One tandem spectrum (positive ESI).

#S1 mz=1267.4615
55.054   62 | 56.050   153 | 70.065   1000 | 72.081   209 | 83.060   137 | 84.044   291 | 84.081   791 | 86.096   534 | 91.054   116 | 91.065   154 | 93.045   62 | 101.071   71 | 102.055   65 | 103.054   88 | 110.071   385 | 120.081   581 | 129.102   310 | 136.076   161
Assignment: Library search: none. No formula scored well. Small ions: 136.076 C8H10NO+, 129.102 C6H13N2O+, 120.081 C8H10N+, 110.071 C5H8N3+, 103.054 C8H7+, 102.055 C4H8NO2+, 101.071 C4H9N2O+, 93.045 C5H5N2+, 91.054 C7H7+, 86.096 C5H12N+, 84.081 C5H10N+, 84.044 C4H6NO+, 83.060 C4H7N2+, 72.081 C4H10N+, 70.065 C4H8N+, 56.050 C3H6N+, 55.054 C4H7+. Commonly read as 136.076 (tyrosine immonium), 120.081 (phenylalanine immonium), 110.071 (histidine immonium), though other structures fit. Elutes at 4.9 min.

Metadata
Sample origin: Mus musculus
Mass spectrometer: Q Exactive
Preparation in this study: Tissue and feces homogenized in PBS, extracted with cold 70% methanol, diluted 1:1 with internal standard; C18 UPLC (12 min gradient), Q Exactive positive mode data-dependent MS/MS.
Extract: 70% methanol
Genotype: wild type
Material: kidney
Study: BAAT knockout mouse metabolome
